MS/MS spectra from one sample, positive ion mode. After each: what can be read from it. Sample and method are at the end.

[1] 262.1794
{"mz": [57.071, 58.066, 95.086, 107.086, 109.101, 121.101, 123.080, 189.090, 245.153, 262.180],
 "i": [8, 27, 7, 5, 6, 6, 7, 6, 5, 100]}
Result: Mass differences fit NH3 to 245.153. By mass alone: 109.101 C8H13+, 107.086 C8H11+, 95.086 C7H11+, 58.066 C3H8N+, 57.071 C4H9+. Eluted at 12.2 min.

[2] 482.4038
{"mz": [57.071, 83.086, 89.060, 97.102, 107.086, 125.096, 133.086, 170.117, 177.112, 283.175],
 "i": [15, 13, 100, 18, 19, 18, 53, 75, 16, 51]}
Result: By mass alone: 107.086 C8H11+, 97.102 C7H13+, 89.060 C4H9O2+, 83.086 C6H11+, 57.071 C4H9+. Often a marker: 89.060 (polyethylene glycol unit); isomers are possible. Eluted at 12.3 min.

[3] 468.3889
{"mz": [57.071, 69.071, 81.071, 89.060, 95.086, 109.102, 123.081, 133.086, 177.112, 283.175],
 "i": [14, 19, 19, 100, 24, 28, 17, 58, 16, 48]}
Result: By mass alone: 109.102 C8H13+, 95.086 C7H11+, 89.060 C4H9O2+, 81.071 C6H9+, 69.071 C5H9+, 57.071 C4H9+. Often a marker: 89.060 (polyethylene glycol unit); isomers are possible. Eluted at 12.3 min.

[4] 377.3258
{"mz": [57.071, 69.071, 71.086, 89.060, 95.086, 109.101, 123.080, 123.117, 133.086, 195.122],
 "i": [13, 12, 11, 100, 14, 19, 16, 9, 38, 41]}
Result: Tentatively 2-[2-[2-(2-tridecoxyethoxy)ethoxy]ethoxy]ethanol, CCCCCCCCCCCCCOCCOCCOCCOCCO or a related isomer (C21H44O5, [M+H]+). Class: Organooxygen compounds. Eluted at 12.3 min.
Annotated peaks: m/z 123.117 C9H15+; m/z 109.101 C8H13+; m/z 95.086 C7H11+; m/z 71.086 C5H11+; m/z 69.071 C5H9+; m/z 57.071 C4H9+
Structure candidates for C21H44O5 [M+H]+, most likely first: 2-[2-[2-(2-tridecoxyethoxy)ethoxy]ethoxy]ethanol, CCCCCCCCCCCCCOCCOCCOCCOCCO (57%); not listed (43%)

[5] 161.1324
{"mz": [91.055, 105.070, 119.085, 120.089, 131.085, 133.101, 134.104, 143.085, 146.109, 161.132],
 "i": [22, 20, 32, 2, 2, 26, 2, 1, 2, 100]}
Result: Ion formula C12H17+; adduct and structure open. This scan alone may not settle the call. Eluted at 12.3 min.
Annotated peaks: m/z 161.132 precursor; m/z 119.085 C9H11+ loss of C3H6; m/z 105.070 C8H9+ loss of C4H8; m/z 91.055 C7H7+ loss of C5H10
Structure candidates for C12H18O [M+H-H2O]+, most likely first: CC1(C)C2CC=C(C3(O)CC3)C1C2 (10%); 2-ethenyl-6-ethylidenebicyclo[2.2.2]octan-2-ol, C=CC1(O)CC2CCC1C(=CC)C2 (6%); not listed (84%)

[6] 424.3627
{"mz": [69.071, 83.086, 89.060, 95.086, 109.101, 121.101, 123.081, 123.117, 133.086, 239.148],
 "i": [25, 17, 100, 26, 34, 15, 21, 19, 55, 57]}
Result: [M+NH4]+ of C22H46O6; probably Laureth-5, CCCCCCCCCCCCOCCOCCOCCOCCOCCO or a near isomer. Class: Organooxygen compounds. Eluted at 12.3 min.
Annotated peaks: m/z 123.117 C9H15+; m/z 109.101 C8H13+; m/z 95.086 C7H11+; m/z 83.086 C6H11+; m/z 69.071 C5H9+
Structure candidates for C22H46O6 [M+NH4]+, most likely first: Laureth-5, CCCCCCCCCCCCOCCOCCOCCOCCOCCO (18%); CCCCCCCCCCC(C)OCCOCCOCCOCCOCCO (8%); CCCCCCCCCC(CC)OCCOCCOCCOCCOCCO (5%); not listed (69%)

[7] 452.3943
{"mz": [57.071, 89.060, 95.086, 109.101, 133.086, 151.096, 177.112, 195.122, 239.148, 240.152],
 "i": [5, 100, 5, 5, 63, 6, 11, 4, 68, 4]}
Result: [M+NH4]+ of C24H50O6; probably CCCCCCCCCCCCCCOCCOCCOCCOCCOCCO or a near isomer. Class: Organooxygen compounds. Eluted at 12.3 min.
Annotated peaks: m/z 109.101 C8H13+; m/z 95.086 C7H11+; m/z 57.071 C4H9+
Structure candidates for C24H50O6 [M+NH4]+, most likely first: CCCCCCCCCCCCCCOCCOCCOCCOCCOCCO (73%); not listed (27%)

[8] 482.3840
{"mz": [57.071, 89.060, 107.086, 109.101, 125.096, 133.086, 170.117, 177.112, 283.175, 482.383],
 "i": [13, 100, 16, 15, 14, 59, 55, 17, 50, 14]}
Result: By mass alone: 109.101 C8H13+, 107.086 C8H11+, 89.060 C4H9O2+, 57.071 C4H9+. Often a marker: 89.060 (polyethylene glycol unit); isomers are possible. Eluted at 12.3 min.

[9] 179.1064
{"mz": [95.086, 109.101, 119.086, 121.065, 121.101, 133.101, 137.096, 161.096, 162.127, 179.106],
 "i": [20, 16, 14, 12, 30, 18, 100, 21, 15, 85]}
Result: C11H15O2+; most likely C11H14O2 as [M+H]+. No structure assigned. Class: Organooxygen compounds. Eluted at 12.3 min.
Annotated peaks: m/z 179.106 precursor; m/z 137.096 C9H13O+ loss of C2H2O; m/z 121.065 C8H9O+ loss of C3H6O; m/z 119.086 C9H11+ loss of C2H4O2; m/z 109.101 C8H13+ loss of C3H2O2; m/z 95.086 C7H11+ loss of C4H4O2
Structure candidates for C11H14O2 [M+H]+, most likely first: 3-acetyl-2,4,4-trimethylcyclohexa-2,5-dien-1-one, CC(=O)C1=C(C)C(=O)C=CC1(C)C (16%); 2,6-dimethyl-6-(2-oxopropyl)cyclohexa-2,4-dien-1-one, CC(=O)CC1(C)C=CC=C(C)C1=O (10%); 5-acetyl-4,6,6-trimethylcyclohexa-2,4-dien-1-one, CC(=O)C1=C(C)C=CC(=O)C1(C)C (7%); not listed (67%)

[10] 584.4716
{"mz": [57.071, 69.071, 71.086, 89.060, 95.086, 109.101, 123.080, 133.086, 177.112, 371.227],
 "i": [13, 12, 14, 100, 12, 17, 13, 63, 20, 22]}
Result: By mass alone: 109.101 C8H13+, 95.086 C7H11+, 89.060 C4H9O2+, 71.086 C5H11+, 69.071 C5H9+, 57.071 C4H9+. Often a marker: 89.060 (polyethylene glycol unit); isomers are possible. Eluted at 12.3 min.

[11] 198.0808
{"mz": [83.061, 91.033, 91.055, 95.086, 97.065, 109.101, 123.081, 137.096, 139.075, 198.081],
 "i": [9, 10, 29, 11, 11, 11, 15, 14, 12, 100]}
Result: Ion formula probably C7H12N5S+. Possibly formed in the source. Eluted at 12.4 min.
Annotated peaks: m/z 198.081 precursor; m/z 137.096 C7H11N3+•; m/z 91.033 C2H7N2S+; m/z 83.061 C4H7N2+

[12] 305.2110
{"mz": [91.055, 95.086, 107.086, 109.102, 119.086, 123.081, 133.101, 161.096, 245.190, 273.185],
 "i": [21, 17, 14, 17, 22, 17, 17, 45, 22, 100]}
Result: Ion formula C19H29O3+; adduct and structure open. Eluted at 12.4 min.
Annotated peaks: m/z 161.096 C11H13O+; m/z 119.086 C9H11+; m/z 109.102 C8H13+; m/z 107.086 C8H11+; m/z 95.086 C7H11+; m/z 91.055 C7H7+
Structure candidates for C19H28O3 [M+H]+, most likely first: CCC=CC=C1C(=O)C=CC1CCCCCCCC(=O)OC (12%); not listed (88%)

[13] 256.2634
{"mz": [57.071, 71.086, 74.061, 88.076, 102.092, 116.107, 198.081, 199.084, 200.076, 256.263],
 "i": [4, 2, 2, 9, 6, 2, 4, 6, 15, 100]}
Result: By mass alone: 88.076 C4H10NO+, 74.061 C3H8NO+, 71.086 C5H11+, 57.071 C4H9+. Eluted at 12.4 min.

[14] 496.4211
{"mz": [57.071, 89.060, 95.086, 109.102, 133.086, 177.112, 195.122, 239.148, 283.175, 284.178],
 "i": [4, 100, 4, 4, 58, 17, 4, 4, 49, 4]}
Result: C26H58NO7+; most likely C26H54O7 as [M+NH4]+. No structure assigned. Class: Organooxygen compounds. Eluted at 12.4 min.
Annotated peaks: m/z 57.071 C4H9+
Structure candidates for C26H54O7 [M+NH4]+, most likely first: 3,6,9,12,15,18-Hexaoxadotriacontan-1-ol, CCCCCCCCCCCCCCOCCOCCOCCOCCOCCOCCO (30%); CCCCCCCCCCCCC(C)OCCOCCOCCOCCOCCOCCO (in silico) (7%); not listed (63%)

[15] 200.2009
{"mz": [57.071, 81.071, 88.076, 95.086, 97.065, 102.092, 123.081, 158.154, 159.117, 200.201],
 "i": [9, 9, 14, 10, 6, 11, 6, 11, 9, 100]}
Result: C12H26NO+; most likely C12H25NO as [M+H]+. No structure assigned. Eluted at 12.4 min.
Annotated peaks: m/z 200.201 precursor; m/z 102.092 C5H12NO+ loss of C7H14; m/z 97.065 C6H9O+; m/z 95.086 C7H11+; m/z 88.076 C4H10NO+; m/z 81.071 C6H9+; m/z 57.071 C4H9+

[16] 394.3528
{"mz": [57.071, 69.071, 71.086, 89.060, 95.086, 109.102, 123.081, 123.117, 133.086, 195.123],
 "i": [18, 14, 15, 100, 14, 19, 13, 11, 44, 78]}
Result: C21H48NO5+; most likely C21H44O5 as [M+NH4]+. No structure assigned. Class: Organooxygen compounds. This scan alone may not settle the call. Eluted at 12.4 min.
Annotated peaks: m/z 123.117 C9H15+; m/z 109.102 C8H13+; m/z 95.086 C7H11+; m/z 71.086 C5H11+; m/z 69.071 C5H9+; m/z 57.071 C4H9+
Structure candidates for C21H44O5 [M+NH4]+, most likely first: 2-[2-[2-(2-tridecoxyethoxy)ethoxy]ethoxy]ethanol, CCCCCCCCCCCCCOCCOCCOCCOCCO (10%); 2-[2-[2-(2-tridecan-7-yloxyethoxy)ethoxy]ethoxy]ethanol, CCCCCCC(CCCCCC)OCCOCCOCCOCCO (5%); CCCCCCCCCCCC(C)OCCOCCOCCOCCO (in silico) (4%); not listed (81%)

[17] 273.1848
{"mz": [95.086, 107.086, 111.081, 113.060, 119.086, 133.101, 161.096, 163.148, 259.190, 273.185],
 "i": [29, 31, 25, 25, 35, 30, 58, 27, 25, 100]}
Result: Ion formula probably C18H25O2+. Another ion of the same compound would help confirm this. Eluted at 12.4 min.
Annotated peaks: m/z 273.185 precursor; m/z 163.148 C12H19+; m/z 119.086 C9H11+; m/z 113.060 C6H9O2+; m/z 111.081 C7H11O+; m/z 107.086 C8H11+; m/z 95.086 C7H11+

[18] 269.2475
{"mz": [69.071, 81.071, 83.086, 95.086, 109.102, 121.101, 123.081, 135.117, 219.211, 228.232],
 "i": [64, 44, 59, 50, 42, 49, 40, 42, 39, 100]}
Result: C17H33O2+; most likely C17H32O2 as [M+H]+. No structure assigned. This scan alone may not settle the call. Eluted at 12.4 min.
Annotated peaks: m/z 135.117 C10H15+; m/z 109.102 C8H13+; m/z 95.086 C7H11+; m/z 83.086 C6H11+; m/z 81.071 C6H9+; m/z 69.071 C5H9+

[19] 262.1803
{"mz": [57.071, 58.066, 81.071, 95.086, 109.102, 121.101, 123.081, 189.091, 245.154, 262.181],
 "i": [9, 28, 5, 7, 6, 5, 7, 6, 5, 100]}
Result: Ion formula probably C16H24NO2+. This scan alone may not settle the call. Eluted at 12.4 min.
Annotated peaks: m/z 262.181 precursor; m/z 245.154 C16H21O2+ loss of NH3; m/z 109.102 C8H13+; m/z 95.086 C7H11+; m/z 81.071 C6H9+; m/z 58.066 C3H8N+; m/z 57.071 C4H9+

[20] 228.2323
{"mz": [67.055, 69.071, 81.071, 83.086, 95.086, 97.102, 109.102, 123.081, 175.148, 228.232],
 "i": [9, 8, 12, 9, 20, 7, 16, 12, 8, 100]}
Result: Ion formula probably C14H30NO+. This scan alone may not settle the call. Eluted at 12.4 min.
Annotated peaks: m/z 228.232 precursor; m/z 109.102 C8H13+; m/z 97.102 C7H13+; m/z 95.086 C7H11+; m/z 83.086 C6H11+; m/z 81.071 C6H9+; m/z 69.071 C5H9+; m/z 67.055 C5H7+

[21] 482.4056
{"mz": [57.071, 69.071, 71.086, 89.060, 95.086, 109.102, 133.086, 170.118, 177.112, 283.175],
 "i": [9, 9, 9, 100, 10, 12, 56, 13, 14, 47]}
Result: C25H56NO7+; most likely C25H52O7 as [M+NH4]+. No structure assigned. Eluted at 12.4 min.
Annotated peaks: m/z 109.102 C8H13+; m/z 95.086 C7H11+; m/z 71.086 C5H11+; m/z 69.071 C5H9+; m/z 57.071 C4H9+
Structure candidates for C25H52O7 [M+NH4]+, most likely first: CCCCCCCCCCCCCOCCOCCOCCOCCOCCOCCO (13%); CCCCCCCCCCCC(C)OCCOCCOCCOCCOCCOCCO (in silico) (7%); not listed (80%)

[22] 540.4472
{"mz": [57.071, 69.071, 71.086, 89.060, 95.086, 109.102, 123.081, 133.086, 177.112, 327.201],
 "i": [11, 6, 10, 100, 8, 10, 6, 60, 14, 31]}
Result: Tentatively CCCCCCCCCCCCCCOCCOCCOCCOCCOCCOCCOCCO or a related isomer (C28H58O8, [M+NH4]+). Class: Organooxygen compounds. Eluted at 12.4 min.
Annotated peaks: m/z 109.102 C8H13+; m/z 95.086 C7H11+; m/z 71.086 C5H11+; m/z 69.071 C5H9+; m/z 57.071 C4H9+
Structure candidates for C28H58O8 [M+NH4]+, most likely first: CCCCCCCCCCCCCCOCCOCCOCCOCCOCCOCCOCCO (57%); not listed (43%)

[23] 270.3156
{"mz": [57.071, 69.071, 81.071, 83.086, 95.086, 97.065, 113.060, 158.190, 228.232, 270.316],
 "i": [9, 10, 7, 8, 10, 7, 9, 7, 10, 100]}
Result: Ion formula C18H40N+; adduct and structure open. This scan alone may not settle the call. Eluted at 12.4 min.

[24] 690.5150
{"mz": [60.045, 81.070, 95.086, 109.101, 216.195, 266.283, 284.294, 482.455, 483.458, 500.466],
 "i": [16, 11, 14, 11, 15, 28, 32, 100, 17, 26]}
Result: By mass alone: 109.101 C8H13+, 95.086 C7H11+, 81.070 C6H9+, 60.045 C2H6NO+. Eluted at 12.5 min.

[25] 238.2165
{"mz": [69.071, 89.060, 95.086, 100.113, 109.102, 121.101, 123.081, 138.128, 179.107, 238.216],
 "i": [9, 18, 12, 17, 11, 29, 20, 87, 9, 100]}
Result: By mass alone: 109.102 C8H13+, 100.113 C6H14N+, 95.086 C7H11+, 69.071 C5H9+. Eluted at 12.5 min.

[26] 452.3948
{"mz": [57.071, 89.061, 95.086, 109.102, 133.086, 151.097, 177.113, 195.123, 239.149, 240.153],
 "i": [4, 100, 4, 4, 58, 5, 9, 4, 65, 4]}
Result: [M+NH4]+ of C24H50O6; probably CCCCCCCCCCCCCCOCCOCCOCCOCCOCCO or a near isomer. Class: Organooxygen compounds. Eluted at 12.5 min.
Annotated peaks: m/z 239.149 C10H23O6+; m/z 151.097 C6H15O4+; m/z 95.086 C7H11+; m/z 57.071 C4H9+
Structure candidates for C24H50O6 [M+NH4]+, most likely first: CCCCCCCCCCCCCCOCCOCCOCCOCCOCCO (73%); not listed (27%)

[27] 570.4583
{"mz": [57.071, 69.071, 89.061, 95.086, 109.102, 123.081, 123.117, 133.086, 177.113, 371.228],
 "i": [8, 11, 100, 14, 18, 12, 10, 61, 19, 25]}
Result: C29H64NO9+; most likely C29H60O9 as [M+NH4]+. No structure assigned. This scan alone may not settle the call. Eluted at 12.5 min.
Annotated peaks: m/z 371.228 C16H35O9+; m/z 177.113 C8H17O4+; m/z 123.117 C9H15+; m/z 109.102 C8H13+; m/z 95.086 C7H11+; m/z 89.061 C4H9O2+; m/z 69.071 C5H9+; m/z 57.071 C4H9+
Structure candidates for C29H60O9 [M+NH4]+, most likely first: CCCCCCCCCCCC(C)OCCOCCOCCOCCOCCOCCOCCOCCO (19%); CCCCCCCCCCCCCOCCOCCOCCOCCOCCOCCOCCOCCO (10%); CCCCCCCCCCC(CC)OCCOCCOCCOCCOCCOCCOCCOCCO (in silico) (3%); not listed (68%)

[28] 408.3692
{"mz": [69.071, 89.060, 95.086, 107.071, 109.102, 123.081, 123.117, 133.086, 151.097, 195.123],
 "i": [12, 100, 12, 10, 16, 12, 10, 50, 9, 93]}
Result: Tentatively 2-[2-[2-(2-tetradecoxyethoxy)ethoxy]ethoxy]ethanol, CCCCCCCCCCCCCCOCCOCCOCCOCCO or a related isomer (C22H46O5, [M+NH4]+). Class: Organooxygen compounds. Eluted at 12.5 min.
Annotated peaks: m/z 151.097 C6H15O4+; m/z 123.117 C9H15+; m/z 109.102 C8H13+; m/z 107.071 C4H11O3+; m/z 95.086 C7H11+; m/z 69.071 C5H9+
Structure candidates for C22H46O5 [M+NH4]+, most likely first: 2-[2-[2-(2-tetradecoxyethoxy)ethoxy]ethoxy]ethanol, CCCCCCCCCCCCCCOCCOCCOCCOCCO (59%); not listed (41%)

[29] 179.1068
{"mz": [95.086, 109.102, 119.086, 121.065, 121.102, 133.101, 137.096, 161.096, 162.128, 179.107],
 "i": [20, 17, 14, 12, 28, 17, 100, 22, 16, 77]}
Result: C11H15O2+; most likely C11H14O2 as [M+H]+. No structure assigned. Class: Organooxygen compounds. Eluted at 12.5 min.
Annotated peaks: m/z 179.107 precursor; m/z 161.096 C11H13O+ loss of H2O; m/z 137.096 C9H13O+ loss of C2H2O; m/z 121.065 C8H9O+ loss of C3H6O; m/z 119.086 C9H11+ loss of C2H4O2; m/z 109.102 C8H13+ loss of C3H2O2; m/z 95.086 C7H11+ loss of C4H4O2
Structure candidates for C11H14O2 [M+H]+, most likely first: 3-acetyl-2,4,4-trimethylcyclohexa-2,5-dien-1-one, CC(=O)C1=C(C)C(=O)C=CC1(C)C (16%); 2,6-dimethyl-6-(2-oxopropyl)cyclohexa-2,4-dien-1-one, CC(=O)CC1(C)C=CC=C(C)C1=O (10%); 5-acetyl-4,6,6-trimethylcyclohexa-2,4-dien-1-one, CC(=O)C1=C(C)C=CC(=O)C1(C)C (7%); not listed (67%)

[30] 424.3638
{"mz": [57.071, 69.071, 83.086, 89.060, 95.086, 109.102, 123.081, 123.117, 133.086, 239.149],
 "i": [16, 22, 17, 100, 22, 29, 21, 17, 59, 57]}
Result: [M+NH4]+ of C22H46O6; probably Laureth-5, CCCCCCCCCCCCOCCOCCOCCOCCOCCO or a near isomer. Class: Organooxygen compounds. Eluted at 12.5 min.
Annotated peaks: m/z 123.117 C9H15+; m/z 109.102 C8H13+; m/z 95.086 C7H11+; m/z 83.086 C6H11+; m/z 69.071 C5H9+; m/z 57.071 C4H9+
Structure candidates for C22H46O6 [M+NH4]+, most likely first: Laureth-5, CCCCCCCCCCCCOCCOCCOCCOCCOCCO (18%); CCCCCCCCCCC(C)OCCOCCOCCOCCOCCO (8%); CCCCCCCCCC(CC)OCCOCCOCCOCCOCCO (5%); not listed (69%)

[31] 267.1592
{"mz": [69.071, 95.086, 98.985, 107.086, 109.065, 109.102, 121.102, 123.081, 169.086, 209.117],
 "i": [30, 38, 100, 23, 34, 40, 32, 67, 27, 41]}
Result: Ion formula C15H23O4+; adduct and structure open. Eluted at 12.5 min.
Annotated peaks: m/z 169.086 C9H13O3+ loss of C6H10O; m/z 109.102 C8H13+; m/z 109.065 C7H9O+; m/z 107.086 C8H11+; m/z 95.086 C7H11+; m/z 69.071 C5H9+

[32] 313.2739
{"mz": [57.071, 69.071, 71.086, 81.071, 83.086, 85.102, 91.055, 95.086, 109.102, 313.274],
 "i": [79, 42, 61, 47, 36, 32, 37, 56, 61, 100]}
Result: Likely the lipid MG 16:0 (C19H38O4, [M+H-H2O]+). Eluted at 12.5 min.
Annotated peaks: m/z 313.274 precursor; m/z 109.102 C8H13+; m/z 95.086 C7H11+; m/z 91.055 C7H7+; m/z 85.102 C6H13+; m/z 83.086 C6H11+; m/z 81.071 C6H9+; m/z 71.086 C5H11+; m/z 69.071 C5H9+; m/z 57.071 C4H9+

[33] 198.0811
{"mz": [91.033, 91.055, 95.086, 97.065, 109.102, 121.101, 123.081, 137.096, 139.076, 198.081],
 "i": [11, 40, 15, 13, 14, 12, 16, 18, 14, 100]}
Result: Ion formula probably C7H12N5S+. The call may need more than this one scan. Eluted at 12.5 min.
Annotated peaks: m/z 198.081 precursor; m/z 137.096 C7H11N3+•; m/z 91.033 C2H7N2S+
Structure candidates for C7H11N5S [M+H]+, most likely first: 2-N-cyclopropyl-6-methylsulfanyl-1,3,5-triazine-2,4-diamine, CSc1nc(N)nc(NC2CC2)n1 (25%); 6-methylsulfanyl-2-N-prop-2-enyl-1,3,5-triazine-2,4-diamine, C=CCNc1nc(N)nc(SC)n1 (4%); not listed (71%)

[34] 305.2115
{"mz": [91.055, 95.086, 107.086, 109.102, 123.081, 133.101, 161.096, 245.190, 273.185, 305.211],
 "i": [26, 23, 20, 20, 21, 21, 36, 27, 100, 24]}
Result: Ion formula C19H29O3+; adduct and structure open. Eluted at 12.5 min.
Annotated peaks: m/z 305.211 precursor; m/z 161.096 C11H13O+; m/z 109.102 C8H13+; m/z 107.086 C8H11+; m/z 95.086 C7H11+; m/z 91.055 C7H7+
Structure candidates for C19H28O3 [M+H]+, most likely first: CCC=CC=C1C(=O)C=CC1CCCCCCCC(=O)OC (12%); not listed (88%)

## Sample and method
Source given for the study: environmental samples
Preparation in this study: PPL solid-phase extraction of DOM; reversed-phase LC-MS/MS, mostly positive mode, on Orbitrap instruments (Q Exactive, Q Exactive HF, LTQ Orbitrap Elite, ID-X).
Material: algae extract 45% in marine DOM
Extract: PPL solid-phase extraction
Method: laboratory 12
Project: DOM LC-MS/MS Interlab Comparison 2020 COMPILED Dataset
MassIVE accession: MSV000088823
